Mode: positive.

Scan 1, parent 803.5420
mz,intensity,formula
111.1124,3,
133.0837,4,
135.1155,2,
155.0652,4,
168.1747,2,
183.0980,3,
245.1557,4,
355.2891,2,
356.2603,3,
373.2691,14,C22H38NaO3+
374.2707,6,
391.2817,15,
392.2934,11,
393.2810,3,
409.2549,4,C21H38NaO6+
410.2546,3,
411.2484,2,
413.2653,100,
414.2672,24,
415.2714,7,
431.2714,12,
609.3867,2,
Interpretation: The ion is C48H76NaO8+. This scan alone may not settle the call. Eluted at 351 s.

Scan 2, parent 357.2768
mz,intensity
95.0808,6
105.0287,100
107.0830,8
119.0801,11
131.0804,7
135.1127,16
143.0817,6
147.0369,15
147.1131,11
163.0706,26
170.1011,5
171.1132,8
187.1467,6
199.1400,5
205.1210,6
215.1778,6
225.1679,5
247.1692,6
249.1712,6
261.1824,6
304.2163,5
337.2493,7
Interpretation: Fragments with one fitting formula: 135.1127 C5H15N2O2+, 131.0804 C5H11N2O2+. Eluted at 355 s.

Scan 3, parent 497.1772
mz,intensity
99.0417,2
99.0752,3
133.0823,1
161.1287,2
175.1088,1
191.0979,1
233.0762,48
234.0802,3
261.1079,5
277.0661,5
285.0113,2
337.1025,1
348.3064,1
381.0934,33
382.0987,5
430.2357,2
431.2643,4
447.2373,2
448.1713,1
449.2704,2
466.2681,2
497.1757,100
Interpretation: Ion formula probably C25H30NaO9+. This scan alone may not settle the call. Eluted at 356 s.

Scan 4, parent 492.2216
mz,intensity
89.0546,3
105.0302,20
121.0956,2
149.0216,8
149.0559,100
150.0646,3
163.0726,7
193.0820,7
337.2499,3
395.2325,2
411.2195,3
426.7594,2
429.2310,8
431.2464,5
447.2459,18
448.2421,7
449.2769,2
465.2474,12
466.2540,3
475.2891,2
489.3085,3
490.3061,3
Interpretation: Ion formula probably C25H34NO9+. Much of the strong signal is not assigned to this ion. Eluted at 356 s.

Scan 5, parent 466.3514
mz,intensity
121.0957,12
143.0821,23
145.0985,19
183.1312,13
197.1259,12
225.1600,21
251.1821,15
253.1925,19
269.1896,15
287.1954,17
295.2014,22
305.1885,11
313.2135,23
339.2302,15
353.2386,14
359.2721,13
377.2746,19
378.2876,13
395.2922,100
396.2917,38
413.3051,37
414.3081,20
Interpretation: The ion is C27H48NO5+. Much of the strong signal is not assigned to this ion. Eluted at 359 s.

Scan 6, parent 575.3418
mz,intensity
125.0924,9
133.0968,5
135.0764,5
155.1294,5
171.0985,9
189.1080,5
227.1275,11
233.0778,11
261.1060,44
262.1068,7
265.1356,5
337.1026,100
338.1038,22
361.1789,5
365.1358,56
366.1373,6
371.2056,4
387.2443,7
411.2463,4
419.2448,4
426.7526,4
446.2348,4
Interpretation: Ion formula probably C29H51O11+. This scan alone may not settle the call. Much of the strong signal is not assigned to this ion. Eluted at 362 s.

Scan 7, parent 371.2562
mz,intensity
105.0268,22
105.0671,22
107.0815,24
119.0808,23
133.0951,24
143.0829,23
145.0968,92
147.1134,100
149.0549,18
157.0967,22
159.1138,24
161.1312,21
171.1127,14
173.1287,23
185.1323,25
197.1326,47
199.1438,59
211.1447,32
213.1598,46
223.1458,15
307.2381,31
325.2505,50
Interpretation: The ion is C24H35O3+. This scan alone may not settle the call. Much of the strong signal is not assigned to this ion. Eluted at 363 s.

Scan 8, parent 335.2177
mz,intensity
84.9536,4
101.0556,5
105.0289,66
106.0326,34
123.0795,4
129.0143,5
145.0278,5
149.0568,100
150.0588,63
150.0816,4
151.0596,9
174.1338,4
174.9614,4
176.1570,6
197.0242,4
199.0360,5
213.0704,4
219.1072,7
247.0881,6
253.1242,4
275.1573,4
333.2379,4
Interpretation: Ion formula probably C18H32NaO4+. This scan alone may not settle the call. Much of the strong signal is not assigned to this ion. Eluted at 369 s.

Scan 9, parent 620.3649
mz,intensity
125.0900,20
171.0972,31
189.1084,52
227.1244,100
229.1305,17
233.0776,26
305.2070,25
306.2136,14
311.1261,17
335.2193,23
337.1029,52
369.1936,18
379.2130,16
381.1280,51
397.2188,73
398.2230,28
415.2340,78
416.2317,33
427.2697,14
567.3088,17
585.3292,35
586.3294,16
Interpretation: Ion formula probably C30H54NO12+. This scan alone may not settle the call. Eluted at 369 s.

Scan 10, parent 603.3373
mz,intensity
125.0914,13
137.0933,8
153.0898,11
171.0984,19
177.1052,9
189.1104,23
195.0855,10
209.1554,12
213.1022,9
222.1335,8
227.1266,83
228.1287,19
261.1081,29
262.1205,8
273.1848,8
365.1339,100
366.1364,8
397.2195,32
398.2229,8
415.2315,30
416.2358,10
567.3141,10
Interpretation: Ion formula probably C30H51O12+. Eluted at 369 s.

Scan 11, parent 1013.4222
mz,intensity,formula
155.0667,7,C6H12NaO3+
249.1634,3,C19H21+
311.1289,4,
365.1358,3,
427.7650,3,
429.2640,2,C26H37O5+
451.2459,5,
452.2471,4,
489.2859,2,
511.2660,7,
512.2672,3,
550.8602,2,
571.2950,4,C25H47O14+
572.2932,4,C30H45NaO9+•
573.3090,4,C25H49O14+
618.7828,2,
631.3003,3,
632.3281,3,C36H49NaO8+•
641.3564,3,
953.4006,5,
954.4093,3,C46H66O21+•
1013.4201,100,precursor
Interpretation: Ion formula probably C46H70NaO23+. This scan alone may not settle the call. Eluted at 372 s.

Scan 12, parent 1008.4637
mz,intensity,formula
155.0689,11,C8H11O3+
313.2028,10,
331.1999,26,
332.2037,10,
333.1801,12,
391.2253,25,C26H31O3+
451.2492,44,C31H33NO2+•
452.2427,12,C27H34NO5+
511.2664,100,C30H39O7+
512.2698,25,
571.2903,54,C32H43O9+
572.3039,11,C28H46NO11+
631.3122,25,
632.3185,12,
691.3519,19,C33H55O15+
751.3401,11,
811.3696,29,C40H59O17+ (loss of C6H15NO6)
812.3768,21,C32H62NO22+ (loss of C14H12O)
871.3926,22,C42H63O19+ (loss of C4H11NO4)
872.3892,16,C41H62NO19+ (loss of C5H12O4)
931.3986,10,C43H65NO21+•
1008.4596,13,precursor
Interpretation: Ion formula probably C46H74NO23+. Another ion of the same compound would help confirm this. Eluted at 372 s.

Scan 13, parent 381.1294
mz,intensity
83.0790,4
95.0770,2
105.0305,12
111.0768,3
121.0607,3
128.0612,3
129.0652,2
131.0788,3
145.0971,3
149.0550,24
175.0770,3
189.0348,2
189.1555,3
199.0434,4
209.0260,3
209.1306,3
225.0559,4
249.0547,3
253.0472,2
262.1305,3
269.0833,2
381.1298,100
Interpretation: Ion formula probably C20H22NaO6+. This scan alone may not settle the call. Eluted at 382 s.

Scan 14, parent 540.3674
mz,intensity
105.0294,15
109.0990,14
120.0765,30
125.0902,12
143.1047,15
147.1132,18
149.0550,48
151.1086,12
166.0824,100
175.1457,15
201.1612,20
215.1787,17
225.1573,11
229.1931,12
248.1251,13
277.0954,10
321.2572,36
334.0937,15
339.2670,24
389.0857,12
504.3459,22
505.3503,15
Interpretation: Tentatively Phenylalanine conjugated chenodeoxycholic acid, CC(CCC(=O)NC(Cc1ccccc1)C(=O)O)C1CCC2C3C(O)CC4CC(O)CCC4(C)C3CCC12C or a related isomer (C33H49NO5, [M+H]+). Much of the strong signal is not assigned to this ion. Eluted at 386 s.

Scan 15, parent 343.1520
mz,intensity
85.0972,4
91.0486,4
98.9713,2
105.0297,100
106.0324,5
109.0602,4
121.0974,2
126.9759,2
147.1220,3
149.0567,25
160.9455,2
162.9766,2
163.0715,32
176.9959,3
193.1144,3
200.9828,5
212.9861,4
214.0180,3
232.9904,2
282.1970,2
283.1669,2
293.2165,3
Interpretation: The ion is C20H23O5+. Much of the strong signal is not assigned to this ion. Eluted at 386 s.

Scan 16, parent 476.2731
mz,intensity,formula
120.9597,4,
163.0701,3,
164.0032,2,
176.9873,2,
194.9974,16,
196.0016,4,
220.1526,2,
290.9323,2,
308.9401,4,
313.2718,51,C19H37O3+ (loss of C2H7NNaO4P)
314.2749,8,
326.9539,2,
353.2623,5,
415.2184,10,
416.2172,3,
433.1750,3,
433.2314,100,C19H39NaO7P+ (loss of C2H5N)
434.2354,18,
435.2417,4,
449.1805,3,
467.2065,3,
476.2787,7,precursor
Interpretation: A weak lead: LPE 16:0, C21H44NO7P, [M+Na]+. This scan alone may not settle the call. Eluted at 399 s.

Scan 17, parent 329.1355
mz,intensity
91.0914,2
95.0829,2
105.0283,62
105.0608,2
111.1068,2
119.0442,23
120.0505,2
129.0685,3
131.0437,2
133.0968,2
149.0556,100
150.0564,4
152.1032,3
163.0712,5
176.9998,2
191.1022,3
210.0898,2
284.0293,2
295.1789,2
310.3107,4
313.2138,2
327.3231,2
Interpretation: Likely formula C19H20O5 ([M+H]+, ion C19H21O5+). Much of the strong signal is not assigned to this ion. Eluted at 400 s.

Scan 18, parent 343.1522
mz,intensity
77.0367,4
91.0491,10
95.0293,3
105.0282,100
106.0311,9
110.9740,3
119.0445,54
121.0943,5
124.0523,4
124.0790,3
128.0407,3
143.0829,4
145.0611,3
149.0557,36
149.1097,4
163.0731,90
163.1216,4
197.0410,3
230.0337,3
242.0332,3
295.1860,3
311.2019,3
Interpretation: The ion is C20H23O5+. Much of the strong signal is not assigned to this ion. Eluted at 401 s.

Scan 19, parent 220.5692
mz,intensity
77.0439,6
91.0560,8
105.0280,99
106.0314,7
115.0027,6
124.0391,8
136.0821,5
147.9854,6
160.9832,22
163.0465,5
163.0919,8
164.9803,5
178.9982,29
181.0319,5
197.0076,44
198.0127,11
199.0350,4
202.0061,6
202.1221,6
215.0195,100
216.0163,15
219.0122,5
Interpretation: Not annotated. Eluted at 427 s.

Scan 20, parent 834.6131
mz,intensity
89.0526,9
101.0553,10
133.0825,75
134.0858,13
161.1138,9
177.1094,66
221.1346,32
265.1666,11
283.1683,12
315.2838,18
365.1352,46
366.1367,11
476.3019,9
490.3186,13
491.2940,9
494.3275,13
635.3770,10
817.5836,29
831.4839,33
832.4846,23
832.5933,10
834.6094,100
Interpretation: Ion formula probably C41H88NO15+. This scan alone may not settle the call. Eluted at 429 s.

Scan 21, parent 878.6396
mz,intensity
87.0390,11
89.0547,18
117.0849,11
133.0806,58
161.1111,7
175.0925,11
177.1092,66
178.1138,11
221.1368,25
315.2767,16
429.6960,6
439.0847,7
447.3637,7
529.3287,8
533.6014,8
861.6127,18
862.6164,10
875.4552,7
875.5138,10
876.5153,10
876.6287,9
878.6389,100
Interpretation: Ion formula probably C43H92NO16+. Much of the strong signal is not assigned to this ion. Eluted at 430 s.

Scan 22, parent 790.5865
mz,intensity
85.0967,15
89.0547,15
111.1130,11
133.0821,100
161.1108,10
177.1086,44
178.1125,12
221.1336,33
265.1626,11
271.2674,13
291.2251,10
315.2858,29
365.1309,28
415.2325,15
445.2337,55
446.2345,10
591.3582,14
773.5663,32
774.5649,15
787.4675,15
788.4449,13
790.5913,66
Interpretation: Ion formula probably C39H84NO14+. Eluted at 431 s.

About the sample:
Organism or sample type: Homo sapiens
Mass spectrometer: maXis
Study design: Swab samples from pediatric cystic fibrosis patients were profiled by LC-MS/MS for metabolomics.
Method: maXis LC-MS/MS
Clinical group: pediatric cystic fibrosis
Data set: Pediatric CF samples
Tags: Cystic fibrosis, pediatric
